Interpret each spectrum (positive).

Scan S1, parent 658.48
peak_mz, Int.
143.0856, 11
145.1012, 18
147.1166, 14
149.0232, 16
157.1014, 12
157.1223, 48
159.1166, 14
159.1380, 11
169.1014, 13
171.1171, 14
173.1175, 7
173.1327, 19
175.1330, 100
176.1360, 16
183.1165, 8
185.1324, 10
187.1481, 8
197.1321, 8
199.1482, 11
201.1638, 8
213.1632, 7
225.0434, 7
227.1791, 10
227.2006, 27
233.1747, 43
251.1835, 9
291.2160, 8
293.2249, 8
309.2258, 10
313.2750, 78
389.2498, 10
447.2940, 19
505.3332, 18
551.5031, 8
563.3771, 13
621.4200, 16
Fragments with one fitting formula: 173.1327 C13H17+, 171.1171 C13H15+, 169.1014 C13H13+, 157.1014 C12H13+, 143.0856 C11H11+. Formula: undetermined. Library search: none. Eluted at 3639 s.

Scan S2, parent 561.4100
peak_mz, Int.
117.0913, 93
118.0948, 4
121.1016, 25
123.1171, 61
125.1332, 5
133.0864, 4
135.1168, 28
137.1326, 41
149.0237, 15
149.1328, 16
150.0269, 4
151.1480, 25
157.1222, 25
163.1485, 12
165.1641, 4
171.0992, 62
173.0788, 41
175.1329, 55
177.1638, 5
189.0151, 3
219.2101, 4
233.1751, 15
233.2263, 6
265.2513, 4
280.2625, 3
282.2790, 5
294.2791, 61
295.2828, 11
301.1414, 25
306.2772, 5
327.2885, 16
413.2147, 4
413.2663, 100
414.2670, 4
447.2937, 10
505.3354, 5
Fragments with one fitting formula: 163.1485 C12H19+, 149.1328 C11H17+, 137.1326 C10H17+, 125.1332 C9H17+, 123.1171 C9H15+, 121.1016 C9H13+, 117.0913 C6H13O2+. Formula: undetermined. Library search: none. Eluted at 3639 s.

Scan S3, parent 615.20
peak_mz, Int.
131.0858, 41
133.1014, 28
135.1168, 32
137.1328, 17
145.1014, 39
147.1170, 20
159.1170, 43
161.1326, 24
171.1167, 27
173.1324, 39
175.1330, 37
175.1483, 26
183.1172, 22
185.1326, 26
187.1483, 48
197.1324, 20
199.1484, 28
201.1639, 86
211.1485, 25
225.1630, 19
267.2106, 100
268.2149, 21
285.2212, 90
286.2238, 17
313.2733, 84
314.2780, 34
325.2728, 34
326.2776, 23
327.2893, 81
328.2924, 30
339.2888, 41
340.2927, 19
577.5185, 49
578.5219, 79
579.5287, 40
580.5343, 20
Fragments with one fitting formula: 161.1326 C12H17+, 159.1170 C12H15+, 147.1170 C11H15+, 145.1014 C11H13+, 137.1328 C10H17+, 131.0858 C10H11+. Formula: undetermined. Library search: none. Eluted at 3647 s.

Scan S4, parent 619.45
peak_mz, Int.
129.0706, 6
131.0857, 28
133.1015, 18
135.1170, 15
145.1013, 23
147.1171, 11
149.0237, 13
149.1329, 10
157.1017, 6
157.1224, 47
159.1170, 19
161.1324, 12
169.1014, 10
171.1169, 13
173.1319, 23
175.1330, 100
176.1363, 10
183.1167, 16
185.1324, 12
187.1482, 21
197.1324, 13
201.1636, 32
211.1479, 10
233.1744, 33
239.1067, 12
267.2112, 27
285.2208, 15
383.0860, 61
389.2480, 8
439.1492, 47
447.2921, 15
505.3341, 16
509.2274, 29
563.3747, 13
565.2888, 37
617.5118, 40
Fragments with one fitting formula: 171.1169 C13H15+, 169.1014 C13H13+, 159.1170 C12H15+, 157.1017 C12H13+, 149.1329 C11H17+, 147.1171 C11H15+, 145.1013 C11H13+, 135.1170 C10H15+, 131.0857 C10H11+, 129.0706 C10H9+. Formula: undetermined. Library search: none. Eluted at 3646 s.

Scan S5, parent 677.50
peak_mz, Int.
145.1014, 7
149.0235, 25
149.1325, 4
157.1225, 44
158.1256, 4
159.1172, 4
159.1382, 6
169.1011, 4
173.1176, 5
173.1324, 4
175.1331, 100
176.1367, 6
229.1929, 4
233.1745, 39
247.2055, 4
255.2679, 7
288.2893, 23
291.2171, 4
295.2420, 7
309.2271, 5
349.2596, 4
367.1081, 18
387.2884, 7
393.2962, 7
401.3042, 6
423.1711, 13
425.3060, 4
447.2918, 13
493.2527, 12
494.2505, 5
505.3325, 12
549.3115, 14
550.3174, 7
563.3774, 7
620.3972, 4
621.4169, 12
Fragments with one fitting formula: 159.1382 C9H19O2+, 145.1014 C11H13+. Formula: undetermined. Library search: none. Eluted at 3646 s.

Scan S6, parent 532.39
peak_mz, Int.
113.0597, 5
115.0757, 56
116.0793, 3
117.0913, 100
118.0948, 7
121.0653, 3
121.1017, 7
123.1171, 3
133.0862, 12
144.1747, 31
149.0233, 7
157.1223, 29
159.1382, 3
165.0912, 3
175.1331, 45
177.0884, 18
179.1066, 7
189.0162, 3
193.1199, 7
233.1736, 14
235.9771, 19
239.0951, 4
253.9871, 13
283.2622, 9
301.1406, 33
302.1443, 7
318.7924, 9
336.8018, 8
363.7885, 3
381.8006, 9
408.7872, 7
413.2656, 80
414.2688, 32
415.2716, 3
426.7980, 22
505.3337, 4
Fragments with one fitting formula: 144.1747 C9H22N+, 121.1017 C9H13+, 117.0913 C6H13O2+, 115.0757 C6H11O2+. Formula: undetermined. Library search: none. Eluted at 3647 s.

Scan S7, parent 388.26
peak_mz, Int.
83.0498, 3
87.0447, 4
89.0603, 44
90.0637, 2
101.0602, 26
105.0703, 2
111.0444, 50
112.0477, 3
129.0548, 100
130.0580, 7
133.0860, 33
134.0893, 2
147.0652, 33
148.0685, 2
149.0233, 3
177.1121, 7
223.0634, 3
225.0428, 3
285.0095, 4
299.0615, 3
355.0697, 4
Fragments with one fitting formula: 129.0548 C6H9O3+, 111.0444 C6H7O2+, 101.0602 C5H9O2+, 89.0603 C4H9O2+. Possible markers: 89.0603 (polyethylene glycol unit). Formula: undetermined. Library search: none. Eluted at 3639 s.

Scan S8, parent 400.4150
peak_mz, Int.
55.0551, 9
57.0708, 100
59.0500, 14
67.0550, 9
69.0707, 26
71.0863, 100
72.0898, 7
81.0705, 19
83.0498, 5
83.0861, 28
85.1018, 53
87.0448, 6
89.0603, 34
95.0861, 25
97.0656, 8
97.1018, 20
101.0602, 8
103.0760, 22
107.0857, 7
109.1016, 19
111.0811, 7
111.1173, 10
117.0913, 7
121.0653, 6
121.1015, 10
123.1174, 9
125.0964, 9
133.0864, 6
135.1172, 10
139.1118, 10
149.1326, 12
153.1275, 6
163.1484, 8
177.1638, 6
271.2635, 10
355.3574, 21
Fragments with one fitting formula: 163.1484 C12H19+, 149.1326 C11H17+, 135.1172 C10H15+, 125.0964 C8H13O+, 123.1174 C9H15+, 121.1015 C9H13+, 121.0653 C8H9O+, 117.0913 C6H13O2+, 111.1173 C8H15+, 111.0811 C7H11O+, 109.1016 C8H13+, 107.0857 C8H11+, 103.0760 C5H11O2+, 101.0602 C5H9O2+, 97.1018 C7H13+, 97.0656 C6H9O+, 95.0861 C7H11+, 89.0603 C4H9O2+, 87.0448 C4H7O2+, 85.1018 C6H13+, 83.0861 C6H11+, 83.0498 C5H7O+, 81.0705 C6H9+, 71.0863 C5H11+, 69.0707 C5H9+, 67.0550 C5H7+, 59.0500 C3H7O+, 55.0551 C4H7+. Possible markers: 89.0603 (polyethylene glycol unit). Formula: undetermined. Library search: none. Eluted at 3646 s.

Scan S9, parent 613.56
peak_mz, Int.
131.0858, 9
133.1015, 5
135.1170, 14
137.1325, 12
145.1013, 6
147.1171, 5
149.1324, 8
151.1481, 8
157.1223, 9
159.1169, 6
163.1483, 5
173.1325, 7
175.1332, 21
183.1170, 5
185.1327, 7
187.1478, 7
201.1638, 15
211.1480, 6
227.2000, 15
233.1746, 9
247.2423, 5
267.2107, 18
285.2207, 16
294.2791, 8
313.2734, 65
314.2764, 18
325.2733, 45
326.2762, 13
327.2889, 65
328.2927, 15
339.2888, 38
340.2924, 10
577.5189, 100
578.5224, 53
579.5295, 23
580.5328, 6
Fragments with one fitting formula: 163.1483 C12H19+, 147.1171 C11H15+, 145.1013 C11H13+, 137.1325 C10H17+, 135.1170 C10H15+, 131.0858 C10H11+. Formula: undetermined. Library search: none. Eluted at 3643 s.

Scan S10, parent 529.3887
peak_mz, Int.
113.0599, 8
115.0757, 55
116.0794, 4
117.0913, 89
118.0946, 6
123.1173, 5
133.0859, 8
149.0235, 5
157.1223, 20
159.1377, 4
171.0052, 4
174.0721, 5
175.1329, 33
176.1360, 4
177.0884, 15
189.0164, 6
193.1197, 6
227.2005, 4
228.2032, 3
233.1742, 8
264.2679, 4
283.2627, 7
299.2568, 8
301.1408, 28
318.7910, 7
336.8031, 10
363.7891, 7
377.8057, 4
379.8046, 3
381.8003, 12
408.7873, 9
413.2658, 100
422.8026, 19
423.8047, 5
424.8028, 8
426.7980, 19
Fragments with one fitting formula: 117.0913 C6H13O2+, 115.0757 C6H11O2+, 113.0599 C6H9O2+. Formula: undetermined. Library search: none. Eluted at 3639 s.

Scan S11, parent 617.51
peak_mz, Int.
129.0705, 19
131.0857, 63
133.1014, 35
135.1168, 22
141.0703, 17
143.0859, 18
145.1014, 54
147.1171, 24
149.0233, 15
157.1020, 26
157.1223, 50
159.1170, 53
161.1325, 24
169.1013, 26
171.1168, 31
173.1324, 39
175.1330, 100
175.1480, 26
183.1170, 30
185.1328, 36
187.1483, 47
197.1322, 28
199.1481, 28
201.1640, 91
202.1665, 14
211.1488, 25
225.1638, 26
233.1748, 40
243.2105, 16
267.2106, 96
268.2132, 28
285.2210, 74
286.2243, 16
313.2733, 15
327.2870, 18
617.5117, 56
Fragments with one fitting formula: 169.1013 C13H13+, 159.1170 C12H15+, 157.1020 C12H13+, 147.1171 C11H15+, 145.1014 C11H13+, 143.0859 C11H11+, 141.0703 C11H9+, 135.1168 C10H15+, 131.0857 C10H11+, 129.0705 C10H9+. Formula: undetermined. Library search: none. Eluted at 3646 s.

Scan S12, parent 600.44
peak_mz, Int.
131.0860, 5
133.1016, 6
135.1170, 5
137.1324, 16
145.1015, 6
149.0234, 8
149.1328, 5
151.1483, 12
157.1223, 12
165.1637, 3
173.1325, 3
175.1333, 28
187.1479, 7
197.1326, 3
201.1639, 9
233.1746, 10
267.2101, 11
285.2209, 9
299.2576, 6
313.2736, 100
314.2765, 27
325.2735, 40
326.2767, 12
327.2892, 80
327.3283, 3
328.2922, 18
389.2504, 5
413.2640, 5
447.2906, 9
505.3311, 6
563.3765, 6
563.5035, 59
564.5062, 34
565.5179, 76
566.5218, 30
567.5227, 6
Fragments with one fitting formula: 151.1483 C11H19+, 149.1328 C11H17+, 145.1015 C11H13+, 135.1170 C10H15+, 131.0860 C10H11+. Formula: undetermined. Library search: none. Eluted at 3647 s.

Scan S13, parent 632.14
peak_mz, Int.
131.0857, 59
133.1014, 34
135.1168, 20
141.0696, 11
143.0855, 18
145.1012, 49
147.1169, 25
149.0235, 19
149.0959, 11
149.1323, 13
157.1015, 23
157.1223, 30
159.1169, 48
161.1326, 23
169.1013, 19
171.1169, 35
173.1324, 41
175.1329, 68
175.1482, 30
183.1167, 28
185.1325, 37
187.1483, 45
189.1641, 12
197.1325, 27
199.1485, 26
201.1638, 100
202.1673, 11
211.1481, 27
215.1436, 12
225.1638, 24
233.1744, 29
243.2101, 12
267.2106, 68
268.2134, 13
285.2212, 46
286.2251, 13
Fragments with one fitting formula: 169.1013 C13H13+, 161.1326 C12H17+, 157.1015 C12H13+, 147.1169 C11H15+, 135.1168 C10H15+, 131.0857 C10H11+. Formula: undetermined. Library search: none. Eluted at 3645 s.

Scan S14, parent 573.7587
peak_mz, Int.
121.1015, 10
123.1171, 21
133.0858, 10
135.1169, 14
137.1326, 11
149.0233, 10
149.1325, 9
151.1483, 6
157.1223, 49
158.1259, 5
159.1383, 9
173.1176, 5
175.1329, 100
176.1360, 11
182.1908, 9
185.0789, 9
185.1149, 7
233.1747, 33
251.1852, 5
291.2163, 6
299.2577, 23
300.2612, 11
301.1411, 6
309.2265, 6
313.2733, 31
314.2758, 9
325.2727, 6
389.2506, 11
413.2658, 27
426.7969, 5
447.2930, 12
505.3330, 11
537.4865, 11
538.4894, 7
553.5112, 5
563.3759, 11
Fragments with one fitting formula: 159.1383 C9H19O2+, 151.1483 C11H19+, 149.1325 C11H17+, 137.1326 C10H17+, 135.1169 C10H15+, 123.1171 C9H15+, 121.1015 C9H13+. Formula: undetermined. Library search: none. Eluted at 3644 s.

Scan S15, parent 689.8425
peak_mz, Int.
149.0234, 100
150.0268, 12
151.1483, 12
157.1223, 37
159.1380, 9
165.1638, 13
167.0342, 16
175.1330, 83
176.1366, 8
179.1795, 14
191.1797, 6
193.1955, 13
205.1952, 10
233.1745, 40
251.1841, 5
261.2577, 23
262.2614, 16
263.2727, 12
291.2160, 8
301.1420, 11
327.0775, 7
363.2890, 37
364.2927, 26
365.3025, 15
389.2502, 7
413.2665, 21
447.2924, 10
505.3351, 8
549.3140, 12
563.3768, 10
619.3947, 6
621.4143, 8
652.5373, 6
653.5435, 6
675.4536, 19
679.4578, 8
Fragments with one fitting formula: 151.1483 C11H19+. Formula: undetermined. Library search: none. Eluted at 3644 s.

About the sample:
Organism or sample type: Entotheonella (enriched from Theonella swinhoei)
Acquired on: Q Exactive
Project: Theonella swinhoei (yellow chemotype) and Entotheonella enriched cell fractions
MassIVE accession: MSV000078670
